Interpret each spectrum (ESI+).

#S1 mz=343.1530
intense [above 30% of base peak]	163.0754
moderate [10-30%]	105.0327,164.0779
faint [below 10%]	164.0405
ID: Tentatively Di(propylene glycol) dibenzoate, CC(COCC(C)OC(=O)c1ccccc1)OC(=O)c1ccccc1 (C20H22O5, [M+H]+). A better scan would help confirm this. Estimated probability 0.54. It comes off at 291 s.
Candidates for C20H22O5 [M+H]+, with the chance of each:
- Di(propylene glycol) dibenzoate, CC(COCC(C)OC(=O)c1ccccc1)OC(=O)c1ccccc1, p=0.54
- 2-(2-benzoyloxypropoxy)propyl benzoate, CC(COC(=O)c1ccccc1)OCC(C)OC(=O)c1ccccc1, p=0.07
- 3-(3-benzoyloxypropoxy)propyl benzoate, O=C(OCCCOCCCOC(=O)c1ccccc1)c1ccccc1, p=0.06
- not listed, p=0.33

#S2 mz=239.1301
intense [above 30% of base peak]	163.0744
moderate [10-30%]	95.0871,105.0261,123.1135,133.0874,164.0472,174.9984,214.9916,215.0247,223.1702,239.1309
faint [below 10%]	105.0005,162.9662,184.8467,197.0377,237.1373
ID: Ion C13H19O4+, likely [M+H]+ of C13H18O4; structure open. A better scan would help confirm this. Estimated probability 0.92. It comes off at 293 s.
Candidates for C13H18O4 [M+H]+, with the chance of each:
- 1-(2-hydroxypropoxy)propan-2-yl benzoate, CC(O)COCC(C)OC(=O)c1ccccc1, p=0.30
- 3-(3-hydroxypropoxy)propyl benzoate, O=C(OCCCOCCCO)c1ccccc1, p=0.11
- 2-(2-hydroxypropoxy)propyl benzoate, CC(O)COC(C)COC(=O)c1ccccc1, p=0.05
- 1-(1-hydroxypropan-2-yloxy)propan-2-yl benzoate, CC(CO)OCC(C)OC(=O)c1ccccc1, p=0.05
- 2-(1-hydroxypropan-2-yloxy)propyl benzoate, CC(CO)OC(C)COC(=O)c1ccccc1, p=0.03
- not listed, p=0.46

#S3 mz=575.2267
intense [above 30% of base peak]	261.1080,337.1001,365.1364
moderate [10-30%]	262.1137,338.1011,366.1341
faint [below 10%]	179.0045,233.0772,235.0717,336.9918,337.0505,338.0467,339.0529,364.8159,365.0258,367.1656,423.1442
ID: Fragments: 339.0529 C18H11O7+, 337.0505 C13H14NaO9+, 261.1080 C13H18NaO4+, 233.0772 C11H14NaO4+. Ion C31H36NaO9+, likely [M+Na]+ of C31H36O9; structure open. Estimated probability 0.78. It comes off at 293 s.

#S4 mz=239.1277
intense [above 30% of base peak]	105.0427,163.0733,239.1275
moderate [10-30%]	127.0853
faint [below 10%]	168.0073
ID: Ion C13H19O4+, likely [M+H]+ of C13H18O4; structure open. Likely class: Benzene and substituted derivatives. A better scan would help confirm this. Estimated probability 0.93. It comes off at 294 s.
Candidates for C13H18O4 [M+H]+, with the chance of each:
- 1-(2-hydroxypropoxy)propan-2-yl benzoate, CC(O)COCC(C)OC(=O)c1ccccc1, p=0.30
- 3-(3-hydroxypropoxy)propyl benzoate, O=C(OCCCOCCCO)c1ccccc1, p=0.11
- 2-(2-hydroxypropoxy)propyl benzoate, CC(O)COC(C)COC(=O)c1ccccc1, p=0.05
- 1-(1-hydroxypropan-2-yloxy)propan-2-yl benzoate, CC(CO)OCC(C)OC(=O)c1ccccc1, p=0.05
- 2-(1-hydroxypropan-2-yloxy)propyl benzoate, CC(CO)OC(C)COC(=O)c1ccccc1, p=0.03
- not listed, p=0.46

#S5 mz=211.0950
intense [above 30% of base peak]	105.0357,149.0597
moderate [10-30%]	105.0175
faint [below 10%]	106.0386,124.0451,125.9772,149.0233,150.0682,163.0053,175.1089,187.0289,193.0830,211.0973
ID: Likely 2-(2-Hydroxyethoxy)ethyl benzoate, O=C(OCCOCCO)c1ccccc1 (C11H14O4, [M+H]+). A better scan would help confirm this. Estimated probability 0.77. It comes off at 295 s.
Candidates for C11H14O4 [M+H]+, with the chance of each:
- 2-(2-Hydroxyethoxy)ethyl benzoate, O=C(OCCOCCO)c1ccccc1, p=0.77
- not listed, p=0.23

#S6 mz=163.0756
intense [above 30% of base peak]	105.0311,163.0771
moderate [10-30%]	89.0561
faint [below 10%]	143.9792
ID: Best ion formula, uncertain: C10H11O2+. It comes off at 295 s.

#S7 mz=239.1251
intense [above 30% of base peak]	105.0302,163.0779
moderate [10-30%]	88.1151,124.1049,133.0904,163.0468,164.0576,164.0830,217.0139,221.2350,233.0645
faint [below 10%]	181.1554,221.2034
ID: Best ion formula, uncertain: C13H19O4+. A better scan would help confirm this. Some main peaks are unassigned, so the spectrum may be mixed. It comes off at 295 s.

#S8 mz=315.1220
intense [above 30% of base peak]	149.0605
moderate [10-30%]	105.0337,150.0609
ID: Likely Diethylene glycol dibenzoate, O=C(OCCOCCOC(=O)c1ccccc1)c1ccccc1 (C18H18O5, [M+H]+). Estimated probability 0.75. It comes off at 315 s.
Candidates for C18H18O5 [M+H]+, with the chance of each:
- Diethylene glycol dibenzoate, O=C(OCCOCCOC(=O)c1ccccc1)c1ccccc1, p=0.75
- not listed, p=0.25

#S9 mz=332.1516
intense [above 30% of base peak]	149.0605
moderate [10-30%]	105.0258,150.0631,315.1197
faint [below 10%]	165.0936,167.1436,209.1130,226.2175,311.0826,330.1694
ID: Fragment formulas: 315.1197 C18H19O5+, 149.0605 C9H9O2+. Ion C18H22NO5+, likely [M+NH4]+ of C18H18O5; structure open. Estimated probability 0.74. It comes off at 322 s.
Candidates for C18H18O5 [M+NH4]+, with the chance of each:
- Diethylene glycol dibenzoate, O=C(OCCOCCOC(=O)c1ccccc1)c1ccccc1, p=0.39
- not listed, p=0.61

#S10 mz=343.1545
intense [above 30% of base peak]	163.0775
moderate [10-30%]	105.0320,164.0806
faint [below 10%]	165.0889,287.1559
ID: Composition C20H23O5+; not identified further. A better scan would help confirm this. Some main peaks are unassigned, so the spectrum may be mixed. It comes off at 324 s.

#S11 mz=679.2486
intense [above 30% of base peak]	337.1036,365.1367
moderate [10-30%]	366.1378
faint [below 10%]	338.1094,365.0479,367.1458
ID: Tentative formulas, best first: C40H39O10+ (100% of fragment height). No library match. It comes off at 326 s.

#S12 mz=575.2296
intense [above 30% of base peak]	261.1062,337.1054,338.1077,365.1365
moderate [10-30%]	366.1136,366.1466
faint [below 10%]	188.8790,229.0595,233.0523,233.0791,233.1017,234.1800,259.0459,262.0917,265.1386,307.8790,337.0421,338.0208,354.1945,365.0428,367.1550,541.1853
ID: Ion C31H36NaO9+, likely [M+Na]+ of C31H36O9; structure open. A better scan would help confirm this. Estimated probability 0.72. It comes off at 327 s.

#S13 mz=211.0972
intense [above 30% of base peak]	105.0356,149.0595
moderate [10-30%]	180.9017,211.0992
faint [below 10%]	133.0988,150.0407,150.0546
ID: Likely 2-(2-Hydroxyethoxy)ethyl benzoate, O=C(OCCOCCO)c1ccccc1 (C11H14O4, [M+H]+). A better scan would help confirm this. Estimated probability 0.74. It comes off at 329 s.
Candidates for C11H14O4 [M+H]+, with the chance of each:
- 2-(2-Hydroxyethoxy)ethyl benzoate, O=C(OCCOCCO)c1ccccc1, p=0.74
- not listed, p=0.26

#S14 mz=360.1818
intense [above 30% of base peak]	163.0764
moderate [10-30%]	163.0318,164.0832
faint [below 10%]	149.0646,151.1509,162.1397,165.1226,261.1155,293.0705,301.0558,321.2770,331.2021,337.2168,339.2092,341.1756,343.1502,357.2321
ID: [M+NH4]+ of C20H22O5; a weak lead is Di(propylene glycol) dibenzoate, CC(COCC(C)OC(=O)c1ccccc1)OC(=O)c1ccccc1 or something close to it. A better scan would help confirm this. Estimated probability 0.60. It comes off at 334 s.
Candidates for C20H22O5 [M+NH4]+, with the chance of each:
- Di(propylene glycol) dibenzoate, CC(COCC(C)OC(=O)c1ccccc1)OC(=O)c1ccccc1, p=0.26
- 2-(2-benzoyloxypropoxy)propyl benzoate, CC(COC(=O)c1ccccc1)OCC(C)OC(=O)c1ccccc1, p=0.09
- 2-(1-benzoyloxypropan-2-yloxy)propyl benzoate, CC(COC(=O)c1ccccc1)OC(C)COC(=O)c1ccccc1, p=0.08
- 3-(3-benzoyloxypropoxy)propyl benzoate, O=C(OCCCOCCCOC(=O)c1ccccc1)c1ccccc1, p=0.06
- not listed, p=0.51

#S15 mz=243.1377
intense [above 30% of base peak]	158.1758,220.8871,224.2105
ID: Best ion formula, uncertain: C14H20NaO2+. Another ion of the same compound would help confirm this. It comes off at 342 s.

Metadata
Acquired on: maXis
Run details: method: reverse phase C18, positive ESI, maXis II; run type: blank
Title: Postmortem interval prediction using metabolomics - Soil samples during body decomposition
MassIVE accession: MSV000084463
